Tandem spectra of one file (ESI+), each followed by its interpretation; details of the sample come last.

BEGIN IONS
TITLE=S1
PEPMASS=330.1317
140.0051 8
187.1020 10
191.0866 11
200.1039 12
210.8996 9
211.1028 10
228.1091 15
231.0595 9
242.1006 11 C11H16NO5+ (C7H4 lost)
277.9178 12
284.0927 100 C16H14NO4+ (C2H6O lost)
285.0927 11
286.2070 12
303.1122 15
END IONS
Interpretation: C18H20NO5+; most likely C18H19NO5 as [M+H]+. No structure assigned. This scan alone may not settle the call. Estimated probability 0.74. Elutes at 4.0 min.

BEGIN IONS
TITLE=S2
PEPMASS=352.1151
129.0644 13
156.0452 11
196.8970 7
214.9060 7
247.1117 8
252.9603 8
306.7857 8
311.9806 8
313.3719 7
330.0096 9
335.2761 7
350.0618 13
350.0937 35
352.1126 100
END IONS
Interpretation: Ion formula probably C18H19NNaO5+. Another ion of the same compound would help confirm this. Elutes at 4.1 min.

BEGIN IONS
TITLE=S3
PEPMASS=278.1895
91.0526 7
105.0685 6
117.0685 9
155.0842 4 C12H11+
178.0771 5 C14H10+•
179.0834 4
191.0846 13 C15H11+ (C5H13N lost)
203.0848 6
204.0911 4
205.1002 6 C16H13+ (C4H11N lost)
218.1077 7 C17H14+•
233.1314 23 C18H17+ (C2H7N lost)
234.1352 4
278.1892 100 precursor
END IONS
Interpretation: Ion formula probably C20H24N+. This scan alone may not settle the call. Estimated probability 0.82. Elutes at 4.1 min.

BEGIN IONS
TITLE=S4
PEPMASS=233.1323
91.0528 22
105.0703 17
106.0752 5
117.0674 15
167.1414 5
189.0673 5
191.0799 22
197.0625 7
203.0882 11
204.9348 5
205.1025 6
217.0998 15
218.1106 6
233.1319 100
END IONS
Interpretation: Ion formula C18H17+; adduct and structure open. This scan alone may not settle the call. Elutes at 4.1 min.

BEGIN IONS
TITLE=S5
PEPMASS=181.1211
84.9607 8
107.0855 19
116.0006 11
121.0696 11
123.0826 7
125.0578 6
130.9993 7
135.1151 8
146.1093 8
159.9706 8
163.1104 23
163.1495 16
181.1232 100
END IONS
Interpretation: Ion formula C11H17O2+; adduct and structure open. This scan alone may not settle the call. Elutes at 4.1 min.

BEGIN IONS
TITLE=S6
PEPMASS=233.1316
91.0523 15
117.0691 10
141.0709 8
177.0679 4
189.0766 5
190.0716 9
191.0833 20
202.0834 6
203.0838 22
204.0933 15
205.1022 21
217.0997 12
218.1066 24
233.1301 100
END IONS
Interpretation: Losses from the precursor: C3H6 to 191.0833, C4H8 to 177.0679. Elutes at 4.2 min.

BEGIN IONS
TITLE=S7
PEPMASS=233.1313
91.0521 11
105.0680 9
117.0692 18 C9H9+
141.0672 6
155.0860 4 C12H11+ (C6H6 lost)
191.0848 15 C15H11+ (C3H6 lost)
192.0948 4
202.0760 9
203.0848 19 C16H11+ (C2H6 lost)
204.0937 8 C16H12+•
205.1009 14 C16H13+ (C2H4 lost)
217.1023 10
218.1112 10
233.1316 100 precursor
END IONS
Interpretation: Ion formula C18H17+; adduct and structure open. This scan alone may not settle the call. Estimated probability 0.97. Elutes at 4.2 min.

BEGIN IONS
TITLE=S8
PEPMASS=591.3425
191.0855 7 C15H11+
192.0983 2
203.0841 5 C16H11+
204.0911 3
205.1022 8
218.1062 4
233.1315 15 C18H17+
234.1279 6
278.1878 100 C17H26O3+•
278.8087 3
279.1928 20
280.1973 5
304.7985 2
439.8365 5
END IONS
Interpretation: Ion formula probably C38H48NaO4+. This scan alone may not settle the call. Estimated probability 0.54. Elutes at 4.3 min.
Possible structures for C19H24O2 [2M+Na]+ (probability): 0.14 Androsta-1,4-Dien-3,17-Dione, CC12C=CC(=O)C=C1CCC1C2CCC2(C)C(=O)CCC12 | 0.05 CC12CCC3C(CCC4=CC(=O)CCC43C)C1=CC(=O)C2 | 0.81 other

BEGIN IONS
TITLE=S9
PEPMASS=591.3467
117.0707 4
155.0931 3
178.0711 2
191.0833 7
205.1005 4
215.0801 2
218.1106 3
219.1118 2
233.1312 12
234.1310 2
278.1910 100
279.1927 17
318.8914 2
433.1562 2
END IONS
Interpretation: Ion formula probably C38H48NaO4+. This scan alone may not settle the call. Much of the strong signal is not assigned to this ion. Elutes at 4.4 min.

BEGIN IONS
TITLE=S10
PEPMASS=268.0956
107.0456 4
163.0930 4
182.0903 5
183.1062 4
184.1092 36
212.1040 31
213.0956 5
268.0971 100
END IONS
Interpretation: Ion formula probably C16H14NO3+. This scan alone may not settle the call. Elutes at 4.6 min.

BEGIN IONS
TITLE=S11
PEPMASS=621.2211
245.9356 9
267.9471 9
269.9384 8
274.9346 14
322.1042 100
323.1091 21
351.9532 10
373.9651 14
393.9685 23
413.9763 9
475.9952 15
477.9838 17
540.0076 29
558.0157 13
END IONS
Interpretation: Ion formula probably C34H34N2NaO8+. This scan alone may not settle the call. Elutes at 4.6 min.

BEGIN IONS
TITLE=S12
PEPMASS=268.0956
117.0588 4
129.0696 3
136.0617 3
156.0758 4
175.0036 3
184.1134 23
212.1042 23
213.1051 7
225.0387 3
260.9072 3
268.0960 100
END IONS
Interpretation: Ion formula probably C16H14NO3+. This scan alone may not settle the call. Elutes at 4.6 min.

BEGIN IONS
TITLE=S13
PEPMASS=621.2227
232.9233 5
245.9373 9
287.9466 5
290.9269 6
322.1038 100 C17H17NNaO4+
323.1091 26
331.9491 6
351.9554 7
393.9719 10
455.9935 5
475.9947 6
477.9890 8
540.0078 22
558.0199 10
END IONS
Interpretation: Ion formula probably C34H34N2NaO8+. This scan alone may not settle the call. Estimated probability 0.80. Elutes at 4.6 min.

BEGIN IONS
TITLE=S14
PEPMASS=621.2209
212.9090 6
243.9411 9
245.9384 13
247.9350 10
267.9406 11
287.9468 11
289.9419 8
322.1037 100 C17H17NNaO4+
323.1070 15
331.9508 11
413.9766 8
475.9905 6
477.9903 9
540.0076 24
END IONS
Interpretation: Ion formula probably C34H34N2NaO8+. This scan alone may not settle the call. Estimated probability 0.80. Elutes at 4.6 min.

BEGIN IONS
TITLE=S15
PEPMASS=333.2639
81.0677 14
113.0943 9
123.1116 9
128.1101 7
133.1006 9 C10H13+
135.1145 10
137.1328 10 C10H17+
177.1250 7
187.1341 10
201.1474 7 C11H21O3+
261.2128 7
279.2307 100 C18H31O2+ (3 H2O lost)
280.2338 16
297.2433 10 C18H33O3+ (2 H2O lost)
END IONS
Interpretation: C18H37O5+; most likely C18H36O5 as [M+H]+. No structure assigned. This scan alone may not settle the call. Estimated probability 0.76. Elutes at 4.7 min.

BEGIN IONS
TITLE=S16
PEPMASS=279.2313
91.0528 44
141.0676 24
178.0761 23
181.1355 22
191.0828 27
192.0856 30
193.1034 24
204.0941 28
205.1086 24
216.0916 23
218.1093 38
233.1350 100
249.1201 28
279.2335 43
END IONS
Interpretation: Ion formula probably C18H31O2+. Much of the strong signal is not assigned to this ion. Elutes at 4.8 min.

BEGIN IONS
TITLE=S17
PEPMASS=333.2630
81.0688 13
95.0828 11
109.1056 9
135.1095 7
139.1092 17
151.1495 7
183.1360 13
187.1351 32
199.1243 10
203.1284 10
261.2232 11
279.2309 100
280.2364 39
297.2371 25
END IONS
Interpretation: C18H37O5+; most likely C18H36O5 as [M+H]+. No structure assigned. Elutes at 4.8 min.

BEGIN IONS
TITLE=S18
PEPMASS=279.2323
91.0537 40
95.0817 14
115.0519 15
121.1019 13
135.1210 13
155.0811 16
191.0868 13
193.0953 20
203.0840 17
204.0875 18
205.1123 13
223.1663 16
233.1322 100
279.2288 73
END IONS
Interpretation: By mass alone: 121.1019 C9H13+, 91.0537 C7H7+. Commonly read as 91.0537 (benzyl or tropylium), though other structures fit. Elutes at 4.8 min.

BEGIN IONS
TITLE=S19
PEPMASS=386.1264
156.0152 5
162.1025 3 C9H12N3+
214.0788 4
215.0917 5 C11H11N4O+
229.1072 34 C12H13N4O+
230.1138 21
231.1222 22 C12H15N4O+
247.1163 3
257.1046 3
268.2080 4
293.0634 3
323.0111 3
361.0276 3
386.1248 100 precursor
END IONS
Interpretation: C18H20N5O3S+; most likely C18H19N5O3S as [M+H]+. No structure assigned. This scan alone may not settle the call. Estimated probability 0.77. Elutes at 4.8 min.
Possible structures for C18H19N5O3S [M+H]+ (probability): 0.17 COc1ccc(C)c(Nc2nccnc2NS(=O)(=O)c2cccc(N)c2)c1 | 0.03 Nc1ccc(S(=O)(=O)Nc2nc3ccccc3nc2N2CCOCC2)cc1 | 0.80 other

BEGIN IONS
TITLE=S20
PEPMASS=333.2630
107.0844 13 C8H11+
121.0998 13
127.1115 22 C8H15O+
133.1008 17 C10H13+
135.1147 21
151.1461 12
169.1219 12 C10H17O2+
173.1131 17
187.1333 12 C10H19O3+
199.1292 16
205.1577 12
261.2170 19
279.2326 100 C18H31O2+ (3 H2O lost)
297.2433 35 C18H33O3+ (2 H2O lost)
END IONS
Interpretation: C18H37O5+; most likely C18H36O5 as [M+H]+. No structure assigned. Estimated probability 0.79. Elutes at 4.8 min.

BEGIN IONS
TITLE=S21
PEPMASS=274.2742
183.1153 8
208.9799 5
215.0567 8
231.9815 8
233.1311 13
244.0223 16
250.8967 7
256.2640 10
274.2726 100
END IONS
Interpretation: Ion formula probably C16H36NO2+. Elutes at 4.8 min.

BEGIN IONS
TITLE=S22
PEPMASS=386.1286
133.0731 3
184.9807 4
226.0014 3 C6H4N5O3S+
229.0793 4 C13H13N2S+
229.1078 32 C12H13N4O+
230.1166 17 C14H16NO2+
231.1223 13 C12H15N4O+
305.1350 5
311.0776 10
324.9065 3
341.1806 4
360.9984 4
373.1427 4
386.1274 100 precursor
END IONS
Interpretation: C18H20N5O3S+; most likely C18H19N5O3S as [M+H]+. No structure assigned. Estimated probability 0.83. Elutes at 4.8 min.
Possible structures for C18H19N5O3S [M+H]+ (probability): 0.21 COc1ccc(C)c(Nc2nccnc2NS(=O)(=O)c2cccc(N)c2)c1 | 0.04 Nc1ccc(S(=O)(=O)Nc2nc3ccccc3nc2N2CCOCC2)cc1 | 0.75 other

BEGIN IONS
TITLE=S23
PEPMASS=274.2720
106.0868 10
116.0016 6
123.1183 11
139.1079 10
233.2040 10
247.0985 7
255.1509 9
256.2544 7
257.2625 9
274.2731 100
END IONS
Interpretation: Ion formula C16H36NO2+; adduct and structure open. This scan alone may not settle the call. Elutes at 4.8 min.

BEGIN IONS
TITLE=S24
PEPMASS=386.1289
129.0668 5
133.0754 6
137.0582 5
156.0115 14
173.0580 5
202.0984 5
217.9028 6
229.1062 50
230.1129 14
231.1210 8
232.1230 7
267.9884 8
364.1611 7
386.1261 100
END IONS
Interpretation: Ion formula C18H20N5O3S+; adduct and structure open. This scan alone may not settle the call. Elutes at 4.8 min.

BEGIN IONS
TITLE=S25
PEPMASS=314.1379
184.1114 15 C13H14N+
185.1145 2
212.1061 11 C14H14NO+
213.1093 2
268.0958 100 C16H14NO3+ (C2H6O lost)
269.0993 17
270.1008 1
286.1064 7 C16H16NO4+ (C2H4 lost)
287.1099 1
314.1370 3 precursor
END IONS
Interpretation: Likely Coumarin 314, CCOC(=O)c1cc2cc3c4c(c2oc1=O)CCCN4CCC3 (C18H19NO4, [M+H]+). Class: Coumarins and derivatives. Estimated probability 0.89. Elutes at 4.9 min.
Possible structures for C18H19NO4 [M+H]+ (probability): 0.89 Coumarin 314, CCOC(=O)c1cc2cc3c4c(c2oc1=O)CCCN4CCC3 | 0.11 other

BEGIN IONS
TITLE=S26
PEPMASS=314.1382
184.1114 16 C13H14N+
185.1146 2
212.1065 12 C14H14NO+
213.1093 2
268.0963 100 C16H14NO3+ (C2H6O lost)
268.3132 1
269.0995 21
270.1030 2
286.1067 8 C16H16NO4+ (C2H4 lost)
287.1106 1
314.1383 7 precursor
END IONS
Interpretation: Likely Coumarin 314, CCOC(=O)c1cc2cc3c4c(c2oc1=O)CCCN4CCC3 (C18H19NO4, [M+H]+). Class: Coumarins and derivatives. Estimated probability 0.89. Elutes at 5.0 min.
Possible structures for C18H19NO4 [M+H]+ (probability): 0.89 Coumarin 314, CCOC(=O)c1cc2cc3c4c(c2oc1=O)CCCN4CCC3 | 0.11 other

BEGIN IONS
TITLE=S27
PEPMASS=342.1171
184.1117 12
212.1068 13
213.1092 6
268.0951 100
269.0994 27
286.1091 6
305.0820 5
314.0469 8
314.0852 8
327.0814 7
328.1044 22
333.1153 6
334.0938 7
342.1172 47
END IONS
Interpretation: Reads as metal adduct ion. Estimated probability 0.51. Elutes at 5.0 min.

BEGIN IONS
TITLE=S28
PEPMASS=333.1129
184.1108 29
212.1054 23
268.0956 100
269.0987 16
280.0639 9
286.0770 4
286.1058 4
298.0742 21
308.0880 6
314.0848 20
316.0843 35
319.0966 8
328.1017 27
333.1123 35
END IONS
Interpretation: Reads as metal adduct ion. Estimated probability 0.62. Elutes at 5.0 min.

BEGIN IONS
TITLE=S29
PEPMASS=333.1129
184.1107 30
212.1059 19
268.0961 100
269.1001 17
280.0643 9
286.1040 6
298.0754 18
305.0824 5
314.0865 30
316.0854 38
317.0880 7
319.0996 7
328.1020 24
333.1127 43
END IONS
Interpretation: Reads as metal adduct ion. Estimated probability 0.62. Elutes at 5.0 min.

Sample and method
Source given for the study: Homo sapiens
Instrument: maXis
Preparation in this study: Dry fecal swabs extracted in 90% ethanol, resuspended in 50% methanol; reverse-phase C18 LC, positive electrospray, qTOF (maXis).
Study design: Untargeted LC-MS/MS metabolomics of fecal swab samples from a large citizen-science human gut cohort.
Study: AmericanGut3K dataset
MassIVE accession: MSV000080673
